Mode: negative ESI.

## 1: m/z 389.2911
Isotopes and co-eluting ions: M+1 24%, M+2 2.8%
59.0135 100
Ion formula C21H41O6-; adduct and structure open. This scan alone may not settle the call. Observed at 1.5 min. Collision energy 35.
Fragment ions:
- 59.0135: C2H3O2-

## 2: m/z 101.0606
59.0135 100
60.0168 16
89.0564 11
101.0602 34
Ion C5H9O2-, likely [M-H]- of C5H10O2; structure open. The spectrum may be mixed. Observed at 1.5 min. Collision energy 35.
Fragment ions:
- 101.0602: precursor
- 59.0135: C2H3O2- (loss of C3H6)

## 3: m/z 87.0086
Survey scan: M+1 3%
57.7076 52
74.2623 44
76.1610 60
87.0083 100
Tentative composition C3H3O3-. May be an in-source fragment. Some main peaks are unassigned, so the spectrum may be mixed. Observed at 1.5 min. Collision energy 35.

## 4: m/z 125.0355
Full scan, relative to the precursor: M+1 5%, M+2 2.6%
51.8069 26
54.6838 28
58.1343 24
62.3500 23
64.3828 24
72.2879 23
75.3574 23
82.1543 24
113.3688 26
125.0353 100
Tentative composition C5H5N2O2-. This scan alone may not settle the call. Some main peaks are unassigned, so the spectrum may be mixed. Observed at 1.5 min. Collision energy 35.

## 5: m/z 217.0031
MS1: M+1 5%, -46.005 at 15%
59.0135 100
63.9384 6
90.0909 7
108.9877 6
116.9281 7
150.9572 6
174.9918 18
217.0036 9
Losses from the precursor: C2H2O to 174.9918. Formula candidates: C4H11O6P2- (37% of fragment height). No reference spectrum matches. Observed at 1.5 min. Collision energy 35.

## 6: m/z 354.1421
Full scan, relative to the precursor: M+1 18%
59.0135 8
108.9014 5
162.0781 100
Ion C14H20N5O6-, likely [M+CH3COO]- of C12H17N5O4; structure open. Observed at 1.6 min. Collision energy 35.
Fragment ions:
- 162.0781: C7H8N5-
- 59.0135: C2H3O2-
Chance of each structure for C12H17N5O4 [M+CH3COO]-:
- 18% N6,N6-Dimethyladenosine, CN(C)c1ncnc2c1ncn2C1OC(CO)C(O)C1O
- 4% n6-ethyladenosine, CCNc1ncnc2c1ncn2C1OC(CO)C(O)C1O
- 78% not listed

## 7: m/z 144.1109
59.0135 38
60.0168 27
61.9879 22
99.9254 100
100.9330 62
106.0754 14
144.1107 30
Ion formula C8H15O2-; adduct and structure open. What was isolated is the M+1 isotope of that ion. The spectrum may be mixed. Observed at 1.6 min. Collision energy 35.

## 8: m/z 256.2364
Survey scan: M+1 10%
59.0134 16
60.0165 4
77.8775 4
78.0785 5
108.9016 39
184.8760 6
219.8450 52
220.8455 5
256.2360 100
Ion formula C16H31O2-; adduct and structure open. What was isolated is the M+1 isotope of that ion. Observed at 1.6 min. Collision energy 35.

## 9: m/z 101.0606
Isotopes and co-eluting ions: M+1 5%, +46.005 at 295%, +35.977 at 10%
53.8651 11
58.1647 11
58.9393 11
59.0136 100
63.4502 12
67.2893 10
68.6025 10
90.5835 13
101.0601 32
Ion C5H9O2-, likely [M-H]- of C5H10O2; structure open. This scan alone may not settle the call. Observed at 1.6 min. Collision energy 35.
Fragment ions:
- 101.0601: precursor
- 59.0136: C2H3O2- (loss of C3H6)

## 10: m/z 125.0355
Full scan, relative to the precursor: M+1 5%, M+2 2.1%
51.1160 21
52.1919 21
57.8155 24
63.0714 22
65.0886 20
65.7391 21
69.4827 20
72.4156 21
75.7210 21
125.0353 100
Tentative composition C5H5N2O2-. This scan alone may not settle the call. Some main peaks are unassigned, so the spectrum may be mixed. Observed at 1.6 min. Collision energy 35.

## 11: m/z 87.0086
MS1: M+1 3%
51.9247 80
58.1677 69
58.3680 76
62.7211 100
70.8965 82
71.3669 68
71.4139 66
Tentative composition C3H3O3-. May be an in-source fragment. Some main peaks are unassigned, so the spectrum may be mixed. Observed at 1.6 min. Collision energy 35.

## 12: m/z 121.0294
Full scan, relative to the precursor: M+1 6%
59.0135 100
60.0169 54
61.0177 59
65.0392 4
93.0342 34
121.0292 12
Ion C7H5O2-, likely [M-H]- of C7H6O2; structure open. Observed at 1.6 min. Collision energy 35.

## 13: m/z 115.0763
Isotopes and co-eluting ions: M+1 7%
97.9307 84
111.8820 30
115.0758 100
Tentative composition C6H11O2-. This scan alone may not settle the call. Observed at 1.6 min. Collision energy 35.

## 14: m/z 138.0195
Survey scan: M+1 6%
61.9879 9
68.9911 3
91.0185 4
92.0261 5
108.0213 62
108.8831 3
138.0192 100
Ion formula C6H4NO3-; adduct and structure open. Observed at 1.7 min. Collision energy 35.

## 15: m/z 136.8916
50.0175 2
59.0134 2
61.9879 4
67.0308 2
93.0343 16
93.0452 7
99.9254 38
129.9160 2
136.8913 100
Likely inorganic or metal-containing ion. This scan alone may not settle the call. Observed at 1.7 min. Collision energy 35.

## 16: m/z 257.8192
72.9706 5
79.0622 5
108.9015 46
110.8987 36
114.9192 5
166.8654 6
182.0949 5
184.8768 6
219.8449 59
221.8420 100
Likely inorganic or metal-containing ion. Observed at 1.7 min. Collision energy 35.

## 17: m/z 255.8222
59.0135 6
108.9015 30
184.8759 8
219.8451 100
Likely inorganic or metal-containing ion. This scan alone may not settle the call. The spectrum may be mixed. Observed at 1.7 min. Collision energy 35.

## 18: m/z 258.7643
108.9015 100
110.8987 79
Likely inorganic or metal-containing ion. Observed at 1.7 min. Collision energy 35.

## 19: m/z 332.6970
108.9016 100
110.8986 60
Likely inorganic or metal-containing ion. Observed at 1.7 min. Collision energy 35.

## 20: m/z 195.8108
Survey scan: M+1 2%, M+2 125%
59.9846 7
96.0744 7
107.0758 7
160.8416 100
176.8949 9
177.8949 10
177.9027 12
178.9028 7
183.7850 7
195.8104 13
Likely inorganic or metal-containing ion. Observed at 1.7 min. Collision energy 35.

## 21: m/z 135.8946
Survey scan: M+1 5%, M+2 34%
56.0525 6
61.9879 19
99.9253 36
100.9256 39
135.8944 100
Likely inorganic or metal-containing ion. This scan alone may not settle the call. Observed at 1.7 min. Collision energy 35.

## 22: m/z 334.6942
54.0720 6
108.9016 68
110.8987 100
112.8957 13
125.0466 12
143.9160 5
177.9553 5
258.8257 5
Likely inorganic or metal-containing ion. Observed at 1.7 min. Collision energy 35.

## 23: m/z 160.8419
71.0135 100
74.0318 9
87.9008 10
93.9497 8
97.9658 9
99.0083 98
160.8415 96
Formula: undetermined. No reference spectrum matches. Observed at 1.7 min. Collision energy 35.

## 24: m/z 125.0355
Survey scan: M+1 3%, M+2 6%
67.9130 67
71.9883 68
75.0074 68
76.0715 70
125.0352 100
Tentative composition C5H5N2O2-. This scan alone may not settle the call. Some main peaks are unassigned, so the spectrum may be mixed. Observed at 1.7 min. Collision energy 35.

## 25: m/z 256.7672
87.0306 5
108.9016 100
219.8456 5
Likely inorganic or metal-containing ion. The spectrum may be mixed. Observed at 1.7 min. Collision energy 35.

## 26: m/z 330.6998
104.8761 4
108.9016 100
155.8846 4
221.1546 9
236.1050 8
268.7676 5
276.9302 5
Likely inorganic or metal-containing ion. This scan alone may not settle the call. The spectrum may be mixed. Observed at 1.7 min. Collision energy 35.

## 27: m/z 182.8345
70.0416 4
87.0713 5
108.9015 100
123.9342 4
Likely inorganic or metal-containing ion. Observed at 1.7 min. Collision energy 35.

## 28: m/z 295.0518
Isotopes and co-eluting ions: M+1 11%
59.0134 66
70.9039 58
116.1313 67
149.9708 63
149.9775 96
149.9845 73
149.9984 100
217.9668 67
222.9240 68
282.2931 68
Likely inorganic or metal-containing ion. Observed at 1.7 min. Collision energy 35.

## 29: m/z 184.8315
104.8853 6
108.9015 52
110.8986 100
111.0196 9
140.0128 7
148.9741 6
Likely inorganic or metal-containing ion. This scan alone may not settle the call. Observed at 1.8 min. Collision energy 35.

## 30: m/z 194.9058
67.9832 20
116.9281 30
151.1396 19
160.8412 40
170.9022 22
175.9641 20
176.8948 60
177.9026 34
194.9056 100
Likely inorganic or metal-containing ion. Observed at 1.8 min. Collision energy 35.

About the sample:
Organism: Vibrio cholerae
Acquired on: Thermo Fusion Orbitrap
Study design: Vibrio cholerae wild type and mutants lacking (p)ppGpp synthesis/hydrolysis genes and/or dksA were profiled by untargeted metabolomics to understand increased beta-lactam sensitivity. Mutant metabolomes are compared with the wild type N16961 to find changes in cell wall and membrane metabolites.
Sample: strain: N16961 background; method: hilic neg; material: bacterial cells
Dataset: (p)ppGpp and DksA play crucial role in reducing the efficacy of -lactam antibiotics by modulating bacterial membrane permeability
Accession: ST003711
